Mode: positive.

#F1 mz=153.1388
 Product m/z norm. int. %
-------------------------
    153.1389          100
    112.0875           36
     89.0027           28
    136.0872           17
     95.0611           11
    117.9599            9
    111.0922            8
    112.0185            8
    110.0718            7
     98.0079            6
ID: Best ion formula, uncertain: C9H17N2+. This spectrum alone may not be enough to confirm it. Eluted at 12.6 min.

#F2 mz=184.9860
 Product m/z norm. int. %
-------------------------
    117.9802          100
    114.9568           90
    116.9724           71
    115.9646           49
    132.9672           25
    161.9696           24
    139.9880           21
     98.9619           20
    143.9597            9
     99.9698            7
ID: Reads as inorganic or metal-containing ion. Eluted at 13.9 min.

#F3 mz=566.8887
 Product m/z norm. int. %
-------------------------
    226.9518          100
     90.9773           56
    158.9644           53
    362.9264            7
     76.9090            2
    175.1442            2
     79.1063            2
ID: Reads as inorganic or metal-containing ion. Eluted at 14.0 min.

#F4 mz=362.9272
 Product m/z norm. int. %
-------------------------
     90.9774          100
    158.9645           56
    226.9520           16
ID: Reads as salt cluster ion (C5H5O10Na6+). Eluted at 13.7 min.

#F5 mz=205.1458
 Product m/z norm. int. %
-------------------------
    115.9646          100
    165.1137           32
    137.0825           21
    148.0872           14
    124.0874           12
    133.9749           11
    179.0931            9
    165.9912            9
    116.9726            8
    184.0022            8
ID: Losses from the precursor: C5H8 to 137.0825. Fragments with one fitting formula: 148.0872 C8H10N3+, 137.0825 C6H9N4+, 124.0874 C6H10N3+. Eluted at 12.7 min.

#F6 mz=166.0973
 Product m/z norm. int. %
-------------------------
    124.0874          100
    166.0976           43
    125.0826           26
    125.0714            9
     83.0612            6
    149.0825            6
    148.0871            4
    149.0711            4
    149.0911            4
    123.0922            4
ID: C8H12N3O+; most likely C8H11N3O as [M+H]+. No structure assigned. Eluted at 12.7 min.
Peaks:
- 83.0612 C4H7N2+
- 124.0874 C6H10N3+
- 125.0714 C6H9N2O+
- 148.0871 C8H10N3+
- 149.0711 C8H9N2O+
- 166.0976 C8H12N3O+ precursor
Structure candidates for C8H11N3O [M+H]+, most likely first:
- N-(2,5-dimethylpyrimidin-4-yl)acetamide, CC(=O)Nc1nc(C)ncc1C (in silico) 9%
- CC(=O)Nc1cnc(C)nc1C (in silico) 4%
- CC(=O)Nc1nc(C)cnc1C (in silico) 4%
- other 83%

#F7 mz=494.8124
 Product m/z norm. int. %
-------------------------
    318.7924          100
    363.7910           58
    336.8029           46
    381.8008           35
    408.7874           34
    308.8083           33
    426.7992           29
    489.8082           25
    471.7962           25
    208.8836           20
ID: Reads as inorganic or metal-containing ion. Eluted at 12.5 min.

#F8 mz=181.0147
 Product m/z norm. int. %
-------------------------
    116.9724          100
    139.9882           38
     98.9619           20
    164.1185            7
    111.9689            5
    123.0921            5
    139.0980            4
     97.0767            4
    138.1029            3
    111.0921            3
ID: Reads as inorganic or metal-containing ion. Eluted at 12.5 min.

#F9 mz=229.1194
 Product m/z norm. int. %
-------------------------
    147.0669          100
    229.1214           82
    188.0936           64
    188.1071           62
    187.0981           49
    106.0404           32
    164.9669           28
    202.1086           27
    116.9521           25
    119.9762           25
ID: Best ion formula, uncertain: C11H13N6+. Eluted at 12.4 min.
Peaks:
- 106.0404 C5H4N3+
- 147.0669 C7H7N4+
- 187.0981 C10H11N4+
- 188.0936 C9H10N5+
- 188.1071 C10H12N4+•
- 229.1214 C11H13N6+ precursor

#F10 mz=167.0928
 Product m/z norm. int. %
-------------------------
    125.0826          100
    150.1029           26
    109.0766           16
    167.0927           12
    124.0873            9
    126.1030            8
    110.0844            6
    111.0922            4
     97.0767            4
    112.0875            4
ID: C7H11N4O+; most likely C7H10N4O as [M+H]+. No structure assigned. Likely class: Organonitrogen compounds. Eluted at 12.5 min.
Peaks:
- 97.0767 C5H9N2+
- 109.0766 C6H9N2+
- 111.0922 C6H11N2+
- 124.0873 C6H10N3+
- 125.0826 C5H9N4+
- 167.0927 C7H11N4O+ precursor
Structure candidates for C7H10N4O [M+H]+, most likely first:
- CC(=O)Nc1nc(C)nc(C)n1 (in silico) 9%
- CC(=O)Nc1nnc(C)c(C)n1 (in silico) 5%
- N-(4-amino-2-methylpyrimidin-5-yl)acetamide, CC(=O)Nc1cnc(C)nc1N 4%
- other 82%

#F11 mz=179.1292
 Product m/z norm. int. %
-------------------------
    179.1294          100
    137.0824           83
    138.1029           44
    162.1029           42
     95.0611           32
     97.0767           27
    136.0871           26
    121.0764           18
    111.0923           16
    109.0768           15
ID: The ion is C9H15N4+. A better scan would help confirm this. Eluted at 12.5 min.
Peaks:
- 95.0611 C5H7N2+
- 97.0767 C5H9N2+
- 109.0768 C6H9N2+
- 111.0923 C6H11N2+
- 121.0764 C7H9N2+
- 136.0871 C7H10N3+
- 137.0824 C6H9N4+
- 138.1029 C7H12N3+
- 162.1029 C9H12N3+
- 179.1294 C9H15N4+ precursor

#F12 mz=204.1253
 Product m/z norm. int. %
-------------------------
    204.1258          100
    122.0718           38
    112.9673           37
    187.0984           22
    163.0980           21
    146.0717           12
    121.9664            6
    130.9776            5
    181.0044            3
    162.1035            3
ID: Best ion formula, uncertain: C10H14N5+. Eluted at 14.1 min.
Peaks:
- 122.0718 C6H8N3+
- 146.0717 C8H8N3+
- 162.1035 C9H12N3+
- 163.0980 C8H11N4+
- 187.0984 C10H11N4+
- 204.1258 C10H14N5+ precursor

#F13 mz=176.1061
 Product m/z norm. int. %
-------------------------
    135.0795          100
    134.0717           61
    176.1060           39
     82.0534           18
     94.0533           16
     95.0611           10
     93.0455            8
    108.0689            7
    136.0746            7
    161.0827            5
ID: Fragments with one fitting formula: 134.0717 C7H8N3+. Eluted at 12.7 min.

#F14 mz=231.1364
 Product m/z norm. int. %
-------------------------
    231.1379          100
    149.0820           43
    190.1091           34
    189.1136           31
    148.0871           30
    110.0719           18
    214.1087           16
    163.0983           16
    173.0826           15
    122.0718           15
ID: Fragments with one fitting formula: 173.0826 C9H9N4+, 163.0983 C8H11N4+, 148.0871 C8H10N3+, 122.0718 C6H8N3+, 110.0719 C5H8N3+. Eluted at 12.6 min.

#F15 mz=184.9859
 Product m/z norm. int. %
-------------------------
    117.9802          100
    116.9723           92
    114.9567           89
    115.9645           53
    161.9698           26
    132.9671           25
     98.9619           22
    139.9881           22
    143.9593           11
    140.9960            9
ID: Reads as inorganic or metal-containing ion. Eluted at 12.6 min.

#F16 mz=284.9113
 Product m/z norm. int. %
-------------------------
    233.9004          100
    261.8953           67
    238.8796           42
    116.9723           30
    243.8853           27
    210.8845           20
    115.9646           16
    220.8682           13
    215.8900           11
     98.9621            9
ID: Reads as inorganic or metal-containing ion. Eluted at 12.7 min.

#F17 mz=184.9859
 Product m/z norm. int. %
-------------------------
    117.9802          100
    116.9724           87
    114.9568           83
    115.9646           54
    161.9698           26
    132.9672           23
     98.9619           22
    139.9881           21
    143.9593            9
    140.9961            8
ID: Reads as inorganic or metal-containing ion. Eluted at 11.6 min.

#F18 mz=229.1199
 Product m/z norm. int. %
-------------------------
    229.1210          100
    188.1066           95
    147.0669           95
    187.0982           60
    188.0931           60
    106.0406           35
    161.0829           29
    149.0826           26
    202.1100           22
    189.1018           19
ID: Best ion formula, uncertain: C11H13N6+. Eluted at 11.8 min.
Peaks:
- 106.0406 C5H4N3+
- 147.0669 C7H7N4+
- 149.0826 C7H9N4+
- 161.0829 C8H9N4+
- 187.0982 C10H11N4+
- 188.0931 C9H10N5+
- 188.1066 C10H12N4+•
- 202.1100 C10H12N5+
- 229.1210 C11H13N6+ precursor

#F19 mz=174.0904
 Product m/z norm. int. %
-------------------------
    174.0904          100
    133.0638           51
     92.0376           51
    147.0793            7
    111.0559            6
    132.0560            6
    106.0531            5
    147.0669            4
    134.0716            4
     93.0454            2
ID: Losses from the precursor: HCN to 147.0793. Fragments with one fitting formula: 147.0669 C7H7N4+, 134.0716 C7H8N3+, 132.0560 C7H6N3+. Eluted at 12.0 min.

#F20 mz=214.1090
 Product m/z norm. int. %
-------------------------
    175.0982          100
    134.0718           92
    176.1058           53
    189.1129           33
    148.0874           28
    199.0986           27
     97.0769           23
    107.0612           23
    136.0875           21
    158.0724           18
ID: C11H12N5+; most likely C11H11N5 as [M+H]+. No structure assigned. A better scan would help confirm this. Eluted at 12.7 min.
Peaks:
- 97.0769 C5H9N2+
- 107.0612 C6H7N2+
- 134.0718 C7H8N3+
- 136.0875 C7H10N3+
- 148.0874 C8H10N3+
- 158.0724 C9H8N3+
- 175.0982 C9H11N4+

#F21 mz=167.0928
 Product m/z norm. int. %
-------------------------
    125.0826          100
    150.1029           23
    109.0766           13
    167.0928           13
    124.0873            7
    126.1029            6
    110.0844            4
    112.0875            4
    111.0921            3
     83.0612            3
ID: C7H11N4O+; most likely C7H10N4O as [M+H]+. No structure assigned. Likely class: Organonitrogen compounds. Eluted at 12.1 min.
Peaks:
- 109.0766 C6H9N2+
- 124.0873 C6H10N3+
- 125.0826 C5H9N4+
- 167.0928 C7H11N4O+ precursor
Structure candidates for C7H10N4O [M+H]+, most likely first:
- CC(=O)Nc1nc(C)nc(C)n1 (in silico) 9%
- CC(=O)Nc1nnc(C)c(C)n1 (in silico) 5%
- N-(4-amino-2-methylpyrimidin-5-yl)acetamide, CC(=O)Nc1cnc(C)nc1N 4%
- other 82%

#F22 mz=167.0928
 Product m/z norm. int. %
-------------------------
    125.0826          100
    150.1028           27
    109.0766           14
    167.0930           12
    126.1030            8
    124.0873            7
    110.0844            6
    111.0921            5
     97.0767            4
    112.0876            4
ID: C7H11N4O+; most likely C7H10N4O as [M+H]+. No structure assigned. Likely class: Organonitrogen compounds. Eluted at 11.6 min.
Peaks:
- 97.0767 C5H9N2+
- 109.0766 C6H9N2+
- 111.0921 C6H11N2+
- 124.0873 C6H10N3+
- 125.0826 C5H9N4+
- 167.0930 C7H11N4O+ precursor
Structure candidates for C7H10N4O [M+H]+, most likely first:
- CC(=O)Nc1nc(C)nc(C)n1 (in silico) 9%
- CC(=O)Nc1nnc(C)c(C)n1 (in silico) 5%
- N-(4-amino-2-methylpyrimidin-5-yl)acetamide, CC(=O)Nc1cnc(C)nc1N 4%
- other 82%

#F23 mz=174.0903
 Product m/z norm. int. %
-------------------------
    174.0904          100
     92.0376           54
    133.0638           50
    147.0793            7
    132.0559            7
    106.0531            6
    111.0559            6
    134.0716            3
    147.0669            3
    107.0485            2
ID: Losses from the precursor: HCN to 147.0793. Fragments with one fitting formula: 147.0669 C7H7N4+, 134.0716 C7H8N3+, 132.0559 C7H6N3+. Eluted at 14.0 min.

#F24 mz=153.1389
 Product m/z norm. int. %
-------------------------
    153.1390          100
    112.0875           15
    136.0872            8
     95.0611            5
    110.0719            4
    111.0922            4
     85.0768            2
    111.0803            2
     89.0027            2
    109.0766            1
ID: The ion is C9H17N2+. A better scan would help confirm this. Eluted at 13.5 min.

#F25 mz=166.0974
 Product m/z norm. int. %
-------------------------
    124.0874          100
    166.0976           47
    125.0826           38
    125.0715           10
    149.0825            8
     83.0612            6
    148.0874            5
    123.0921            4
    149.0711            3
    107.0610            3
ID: C8H12N3O+; most likely C8H11N3O as [M+H]+. No structure assigned. Eluted at 13.7 min.
Peaks:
- 83.0612 C4H7N2+
- 123.0921 C7H11N2+
- 124.0874 C6H10N3+
- 125.0715 C6H9N2O+
- 148.0874 C8H10N3+
- 166.0976 C8H12N3O+ precursor
Structure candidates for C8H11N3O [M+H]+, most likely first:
- N-(2,5-dimethylpyrimidin-4-yl)acetamide, CC(=O)Nc1nc(C)ncc1C (in silico) 9%
- CC(=O)Nc1cnc(C)nc1C (in silico) 4%
- CC(=O)Nc1nc(C)cnc1C (in silico) 4%
- other 83%

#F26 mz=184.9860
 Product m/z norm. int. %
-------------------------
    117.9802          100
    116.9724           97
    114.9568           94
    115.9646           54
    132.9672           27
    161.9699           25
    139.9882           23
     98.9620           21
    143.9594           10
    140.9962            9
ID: Reads as inorganic or metal-containing ion. Eluted at 12.2 min.

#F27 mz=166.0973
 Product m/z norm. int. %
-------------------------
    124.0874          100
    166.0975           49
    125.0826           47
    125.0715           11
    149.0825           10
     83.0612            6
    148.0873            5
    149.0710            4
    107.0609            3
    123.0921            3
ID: C8H12N3O+; most likely C8H11N3O as [M+H]+. No structure assigned. Eluted at 13.1 min.
Peaks:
- 83.0612 C4H7N2+
- 124.0874 C6H10N3+
- 125.0715 C6H9N2O+
- 148.0873 C8H10N3+
- 149.0710 C8H9N2O+
- 166.0975 C8H12N3O+ precursor
Structure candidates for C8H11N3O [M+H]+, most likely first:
- N-(2,5-dimethylpyrimidin-4-yl)acetamide, CC(=O)Nc1nc(C)ncc1C (in silico) 9%
- CC(=O)Nc1cnc(C)nc1C (in silico) 4%
- CC(=O)Nc1nc(C)cnc1C (in silico) 4%
- other 83%

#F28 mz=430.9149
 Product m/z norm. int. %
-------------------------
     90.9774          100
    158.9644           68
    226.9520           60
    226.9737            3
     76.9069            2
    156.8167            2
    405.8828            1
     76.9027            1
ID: Reads as salt cluster ion (C6H6O12Na7+). Eluted at 13.5 min.

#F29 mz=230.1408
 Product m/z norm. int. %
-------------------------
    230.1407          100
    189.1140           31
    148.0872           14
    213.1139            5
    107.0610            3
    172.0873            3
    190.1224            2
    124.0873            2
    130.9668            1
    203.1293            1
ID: Best ion formula, uncertain: C12H16N5+. Eluted at 14.0 min.
Peaks:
- 107.0610 C6H7N2+
- 124.0873 C6H10N3+
- 148.0872 C8H10N3+
- 172.0873 C10H10N3+
- 189.1140 C10H13N4+
- 213.1139 C12H13N4+
- 230.1407 C12H16N5+ precursor

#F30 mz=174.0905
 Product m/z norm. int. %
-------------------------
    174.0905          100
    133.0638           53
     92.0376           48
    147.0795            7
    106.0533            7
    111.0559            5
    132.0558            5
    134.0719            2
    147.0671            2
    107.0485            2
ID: Losses from the precursor: HCN to 147.0795. Fragments with one fitting formula: 132.0558 C7H6N3+. Eluted at 13.1 min.

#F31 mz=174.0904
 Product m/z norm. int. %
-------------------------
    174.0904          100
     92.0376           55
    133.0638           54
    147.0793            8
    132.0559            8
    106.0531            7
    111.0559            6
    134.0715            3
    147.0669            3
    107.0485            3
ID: Losses from the precursor: HCN to 147.0793. Fragments with one fitting formula: 147.0669 C7H7N4+, 134.0715 C7H8N3+, 132.0559 C7H6N3+. Eluted at 12.7 min.

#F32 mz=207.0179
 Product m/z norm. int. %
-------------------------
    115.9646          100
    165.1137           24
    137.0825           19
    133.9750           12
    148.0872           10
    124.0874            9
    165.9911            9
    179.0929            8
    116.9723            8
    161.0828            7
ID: Not annotated. Eluted at 12.6 min.

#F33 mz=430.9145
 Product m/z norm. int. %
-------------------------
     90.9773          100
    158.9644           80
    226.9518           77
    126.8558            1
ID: Reads as salt cluster ion (C6H6O12Na7+). Eluted at 14.0 min.

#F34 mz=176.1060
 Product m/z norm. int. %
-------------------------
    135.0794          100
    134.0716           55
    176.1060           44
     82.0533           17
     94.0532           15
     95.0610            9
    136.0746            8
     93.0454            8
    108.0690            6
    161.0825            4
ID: Fragments with one fitting formula: 134.0716 C7H8N3+. Eluted at 12.3 min.

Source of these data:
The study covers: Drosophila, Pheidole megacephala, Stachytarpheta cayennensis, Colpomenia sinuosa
Mass spectrometer: Q Exactive
Preparation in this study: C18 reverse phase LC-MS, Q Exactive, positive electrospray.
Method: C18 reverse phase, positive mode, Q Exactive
Latitude and longitude as deposited: 21.62 N, 158.02 W
Extract: methanol-water (7:3)
Data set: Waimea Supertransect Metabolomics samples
